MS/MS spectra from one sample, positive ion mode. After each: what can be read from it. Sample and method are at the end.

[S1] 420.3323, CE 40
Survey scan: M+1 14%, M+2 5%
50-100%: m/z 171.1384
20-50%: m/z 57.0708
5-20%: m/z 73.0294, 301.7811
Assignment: Likely Triethylene glycol bis(2-ethylhexanoate), CCCCC(CC)C(=O)OCCOCCOCCOC(=O)C(CC)CCCC (C22H42O6, [M+NH4]+). Elutes at 2.4 min.
Ranked candidates for C22H42O6 [M+NH4]+: Triethylene glycol bis(2-ethylhexanoate), CCCCC(CC)C(=O)OCCOCCOCCOC(=O)C(CC)CCCC, p=85%; none of these, p=15%
Assigned peaks: 171.1384 C10H19O2+ (*CCOC(=O)C(CC)CCCC); 73.0294 C3H5O2+; 57.0708 C4H9+ (*CCCC)

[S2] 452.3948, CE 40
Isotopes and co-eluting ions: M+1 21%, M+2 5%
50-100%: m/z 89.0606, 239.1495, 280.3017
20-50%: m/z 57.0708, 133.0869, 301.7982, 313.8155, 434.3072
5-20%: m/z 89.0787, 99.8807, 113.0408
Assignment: Tentatively CCCCCCCCCCCCCCOCCOCCOCCOCCOCCO or a related isomer (C24H50O6, [M+NH4]+). Elutes at 2.3 min.

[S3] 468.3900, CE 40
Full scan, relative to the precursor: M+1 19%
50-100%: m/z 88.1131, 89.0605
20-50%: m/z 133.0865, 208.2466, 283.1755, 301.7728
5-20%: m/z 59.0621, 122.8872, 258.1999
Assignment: Ion formula probably C24H54NO7+. Elutes at 2.3 min.

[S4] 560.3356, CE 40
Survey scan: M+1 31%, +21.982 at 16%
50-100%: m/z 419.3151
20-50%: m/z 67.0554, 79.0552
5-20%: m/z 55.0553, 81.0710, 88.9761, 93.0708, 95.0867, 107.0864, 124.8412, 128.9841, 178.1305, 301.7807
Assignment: Composition C28H51NO8P+; not identified further. Elutes at 2.4 min.

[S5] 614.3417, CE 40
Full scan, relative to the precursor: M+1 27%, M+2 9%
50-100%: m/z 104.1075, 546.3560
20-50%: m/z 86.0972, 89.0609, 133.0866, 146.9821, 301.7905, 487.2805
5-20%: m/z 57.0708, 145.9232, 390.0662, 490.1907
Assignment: By mass alone: 133.0866 C6H13O3+, 104.1075 C5H14NO+, 86.0972 C5H12N+, 57.0708 C4H9+. Elutes at 2.3 min.

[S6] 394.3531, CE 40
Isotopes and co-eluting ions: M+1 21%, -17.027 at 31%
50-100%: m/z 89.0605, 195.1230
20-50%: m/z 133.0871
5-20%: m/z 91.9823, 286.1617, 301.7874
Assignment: Likely formula C21H44O5 ([M+NH4]+, ion C21H48NO5+). Class: Organooxygen compounds. This scan alone may not settle the call. Elutes at 2.3 min.
Ranked candidates for C21H44O5 [M+NH4]+: 2-[2-[2-(2-tridecoxyethoxy)ethoxy]ethoxy]ethanol, CCCCCCCCCCCCCOCCOCCOCCOCCO, p=14%; CCCCCCCCCCCC(C)OCCOCCOCCOCCO (in silico), p=3%; none of these, p=83%
Assigned peaks: 195.1230 C8H19O5+

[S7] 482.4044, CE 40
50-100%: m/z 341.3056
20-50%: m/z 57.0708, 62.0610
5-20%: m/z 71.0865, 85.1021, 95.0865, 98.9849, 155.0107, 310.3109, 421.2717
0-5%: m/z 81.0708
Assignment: Composition C25H56NO7+; not identified further. This scan alone may not settle the call. Much of the strong signal is not assigned to this ion. The spectrum may be mixed. Elutes at 2.4 min.

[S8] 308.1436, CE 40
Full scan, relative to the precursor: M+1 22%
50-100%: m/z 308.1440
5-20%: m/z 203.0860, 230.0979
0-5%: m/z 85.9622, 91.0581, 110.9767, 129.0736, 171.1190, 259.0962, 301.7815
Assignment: [M+H]+ of C23H17N; best candidate, uncertain: 2,4,6-Triphenylpyridine, c1ccc(-c2cc(-c3ccccc3)nc(-c3ccccc3)c2)cc1. Elutes at 2.4 min.

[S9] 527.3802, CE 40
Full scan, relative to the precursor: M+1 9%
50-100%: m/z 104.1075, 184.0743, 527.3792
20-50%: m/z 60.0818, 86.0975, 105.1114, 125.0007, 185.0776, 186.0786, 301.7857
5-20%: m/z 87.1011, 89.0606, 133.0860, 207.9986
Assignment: By mass alone: 104.1075 C5H14NO+, 89.0606 C4H9O2+, 86.0975 C5H12N+. Elutes at 2.3 min.

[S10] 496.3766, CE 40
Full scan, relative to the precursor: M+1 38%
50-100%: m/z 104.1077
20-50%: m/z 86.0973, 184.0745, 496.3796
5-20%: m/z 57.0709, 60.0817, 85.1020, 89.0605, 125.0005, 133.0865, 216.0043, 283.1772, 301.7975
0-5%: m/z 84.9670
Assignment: A weak lead: LPC O-17:0, C25H54NO6P, [M+H]+. Elutes at 2.2 min.
Assigned peaks: 496.3796 precursor; 184.0745 C5H15NO4P+; 125.0005 C2H6O4P+; 104.1077 C5H14NO+; 86.0973 C5H12N+; 85.1020 C6H13+; 60.0817 C3H10N+; 57.0709 C4H9+

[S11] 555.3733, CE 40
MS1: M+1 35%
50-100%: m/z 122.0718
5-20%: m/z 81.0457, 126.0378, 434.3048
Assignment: Ion formula probably C32H51N4O2S+. Elutes at 2.4 min.
Ranked candidates for C32H51N4O2S [M]+: CCCCCC=CCC=CCCCCCCCCCC(=O)OCCc1sc[n+](Cc2cnc(C)nc2N)c1C (in silico), p=10%; CCCCCC=CCC=CCCCCCCCCCC(=O)Nc1nc(C)ncc1C[n+]1csc(CCO)c1C (in silico), p=3%; none of these, p=87%
Assigned peaks: 126.0378 C6H8NS+; 122.0718 C6H8N3+; 81.0457 C4H5N2+

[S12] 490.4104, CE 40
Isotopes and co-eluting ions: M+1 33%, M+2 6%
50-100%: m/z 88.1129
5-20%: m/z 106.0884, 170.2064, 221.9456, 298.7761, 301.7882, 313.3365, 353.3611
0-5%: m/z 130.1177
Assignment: By mass alone: 88.1129 C5H14N+. Tentative formulas, best first: C27H56NO6+ 0.61. Elutes at 2.4 min.

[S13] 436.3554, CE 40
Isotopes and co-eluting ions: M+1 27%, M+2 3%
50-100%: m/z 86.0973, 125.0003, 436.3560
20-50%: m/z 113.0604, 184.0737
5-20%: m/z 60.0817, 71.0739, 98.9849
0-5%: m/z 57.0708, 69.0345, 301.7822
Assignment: Tentatively 2-[hydroxy(octadecoxy)phosphoryl]oxyethyl-trimethylazanium, CCCCCCCCCCCCCCCCCCOP(=O)([O-])OCC[N+](C)(C)C or a related isomer (C23H50NO4P, [M+H]+). Class: Organonitrogen compounds. Elutes at 2.2 min.
Ranked candidates: 2-[hydroxy(octadecoxy)phosphoryl]oxyethyl-trimethylazanium, CCCCCCCCCCCCCCCCCCOP(=O)([O-])OCC[N+](C)(C)C as [M+H]+, p=69%; CCCCCCCCCCCCCCCCC(C)OP(=O)(O)OCC[N+](C)(C)C as [M+H]+, p=3%; none of these, p=28%
Assigned peaks: 436.3560 precursor; 184.0737 C5H15NO4P+; 125.0003 C2H6O4P+; 98.9849 H4O4P+; 86.0973 C5H12N+; 69.0345 C4H5O+; 60.0817 C3H10N+; 57.0708 C4H9+

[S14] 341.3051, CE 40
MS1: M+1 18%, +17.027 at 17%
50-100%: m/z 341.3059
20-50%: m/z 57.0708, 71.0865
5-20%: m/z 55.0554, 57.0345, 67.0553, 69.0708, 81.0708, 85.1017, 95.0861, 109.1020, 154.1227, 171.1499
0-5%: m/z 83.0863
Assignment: Probably MG 18:0, C21H42O4, as [M+H-H2O]+. Elutes at 2.4 min.
Assigned peaks: 341.3059 precursor; 109.1020 C8H13+; 95.0861 C7H11+; 85.1017 C6H13+; 83.0863 C6H11+; 81.0708 C6H9+; 71.0865 C5H11+; 69.0708 C5H9+; 67.0553 C5H7+; 57.0708 C4H9+; 57.0345 C3H5O+; 55.0554 C4H7+

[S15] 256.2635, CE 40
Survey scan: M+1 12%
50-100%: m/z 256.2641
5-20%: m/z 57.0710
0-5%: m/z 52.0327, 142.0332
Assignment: Composition C16H34NO+; not identified further. May be an in-source fragment. Elutes at 2.4 min.

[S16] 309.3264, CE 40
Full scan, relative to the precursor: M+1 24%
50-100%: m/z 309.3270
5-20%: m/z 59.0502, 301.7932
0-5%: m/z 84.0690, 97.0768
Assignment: Ion formula probably C20H41N2+. Elutes at 2.3 min.

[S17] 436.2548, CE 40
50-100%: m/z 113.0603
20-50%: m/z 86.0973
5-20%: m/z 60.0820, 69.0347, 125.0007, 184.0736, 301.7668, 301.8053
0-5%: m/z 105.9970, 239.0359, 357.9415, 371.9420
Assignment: Composition C20H38NO9+; not identified further. This scan alone may not settle the call. Elutes at 2.3 min.
Assigned peaks: 113.0603 C6H9O2+; 69.0347 C4H5O+

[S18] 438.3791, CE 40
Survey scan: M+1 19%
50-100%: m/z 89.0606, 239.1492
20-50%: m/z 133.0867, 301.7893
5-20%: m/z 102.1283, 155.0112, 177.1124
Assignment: Likely formula C23H48O6 ([M+NH4]+, ion C23H52NO6+). Class: Organooxygen compounds. Elutes at 2.3 min.
Ranked candidates for C23H48O6 [M+NH4]+: 2-[2-[2-[2-(2-tridecoxyethoxy)ethoxy]ethoxy]ethoxy]ethanol, CCCCCCCCCCCCCOCCOCCOCCOCCOCCO, p=13%; CCCCCCCCCCCC(C)OCCOCCOCCOCCOCCO (in silico), p=8%; CCCCCCCC(CCCCC)OCCOCCOCCOCCOCCO, p=3%; none of these, p=76%

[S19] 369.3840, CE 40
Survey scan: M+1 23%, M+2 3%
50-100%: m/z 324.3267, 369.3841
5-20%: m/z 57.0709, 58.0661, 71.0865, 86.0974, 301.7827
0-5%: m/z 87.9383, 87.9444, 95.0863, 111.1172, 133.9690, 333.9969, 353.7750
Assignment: By mass alone: 86.0974 C5H12N+, 71.0865 C5H11+. Elutes at 2.4 min.

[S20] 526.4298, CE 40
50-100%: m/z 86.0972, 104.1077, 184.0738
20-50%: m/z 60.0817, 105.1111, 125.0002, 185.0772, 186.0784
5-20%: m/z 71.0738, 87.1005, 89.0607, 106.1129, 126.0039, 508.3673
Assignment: By mass alone: 104.1077 C5H14NO+, 89.0607 C4H9O2+, 86.0972 C5H12N+, 60.0817 C3H10N+. The spectrum may be mixed. Elutes at 2.3 min.

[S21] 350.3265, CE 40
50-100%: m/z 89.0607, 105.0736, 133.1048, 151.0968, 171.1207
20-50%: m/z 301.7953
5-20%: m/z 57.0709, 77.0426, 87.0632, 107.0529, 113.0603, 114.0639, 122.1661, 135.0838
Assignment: Composition C19H44NO4+; not identified further. This scan alone may not settle the call. Much of the strong signal is not assigned to this ion. The spectrum may be mixed. Elutes at 2.3 min.

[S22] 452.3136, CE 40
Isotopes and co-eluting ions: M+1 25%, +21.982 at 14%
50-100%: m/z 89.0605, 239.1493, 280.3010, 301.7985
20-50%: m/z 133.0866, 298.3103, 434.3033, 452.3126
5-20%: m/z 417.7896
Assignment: By mass alone: 133.0866 C6H13O3+, 89.0605 C4H9O2+. Elutes at 2.2 min.

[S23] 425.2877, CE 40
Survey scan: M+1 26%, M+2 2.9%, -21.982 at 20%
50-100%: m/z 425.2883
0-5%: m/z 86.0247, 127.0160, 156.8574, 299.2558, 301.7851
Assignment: Composition C22H42NaO6+; not identified further. Another ion of the same compound would help confirm this. Elutes at 2.4 min.

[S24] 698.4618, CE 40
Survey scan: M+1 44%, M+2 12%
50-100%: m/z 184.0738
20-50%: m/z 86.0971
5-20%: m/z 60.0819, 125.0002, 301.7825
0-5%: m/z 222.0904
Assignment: By mass alone: 86.0971 C5H12N+. Elutes at 2.2 min.

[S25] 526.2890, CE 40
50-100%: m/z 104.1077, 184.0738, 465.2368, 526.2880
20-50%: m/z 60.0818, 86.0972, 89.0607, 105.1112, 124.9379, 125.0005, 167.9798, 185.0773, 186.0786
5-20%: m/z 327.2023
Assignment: By mass alone: 104.1077 C5H14NO+, 89.0607 C4H9O2+, 86.0972 C5H12N+. The spectrum may be mixed. Elutes at 2.3 min.

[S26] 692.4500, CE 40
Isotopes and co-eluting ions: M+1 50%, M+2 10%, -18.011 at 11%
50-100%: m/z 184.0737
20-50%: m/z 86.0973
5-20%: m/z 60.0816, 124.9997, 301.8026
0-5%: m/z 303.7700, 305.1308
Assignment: Ion formula probably C35H67NO10P+. Elutes at 2.2 min.
Assigned peaks: 184.0737 C5H15NO4P+; 124.9997 C2H6O4P+; 86.0973 C5H12N+; 60.0816 C3H10N+

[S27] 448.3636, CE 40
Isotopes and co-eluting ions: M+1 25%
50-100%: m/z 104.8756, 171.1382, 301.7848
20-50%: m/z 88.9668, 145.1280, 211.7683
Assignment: Ion formula probably C24H50NO6+. Much of the strong signal is not assigned to this ion. Elutes at 2.4 min.

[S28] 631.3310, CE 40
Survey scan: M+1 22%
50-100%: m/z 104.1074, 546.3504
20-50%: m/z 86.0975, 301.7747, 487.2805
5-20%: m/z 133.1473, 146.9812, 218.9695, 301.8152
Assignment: By mass alone: 104.1074 C5H14NO+, 86.0975 C5H12N+. Elutes at 2.3 min.

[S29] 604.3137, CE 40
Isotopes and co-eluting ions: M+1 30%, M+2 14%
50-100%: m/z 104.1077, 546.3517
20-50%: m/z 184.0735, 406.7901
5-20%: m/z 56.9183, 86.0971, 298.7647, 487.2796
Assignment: By mass alone: 104.1077 C5H14NO+, 86.0971 C5H12N+. Elutes at 2.3 min.

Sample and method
Organism or sample type: Homo sapiens
Acquired on: Thermo Q Exactive HF hybrid Orbitrap
Material: A549 cells
Treatment: mock infection (DMEM only)
Strain: A549
Time: 4 days
Title: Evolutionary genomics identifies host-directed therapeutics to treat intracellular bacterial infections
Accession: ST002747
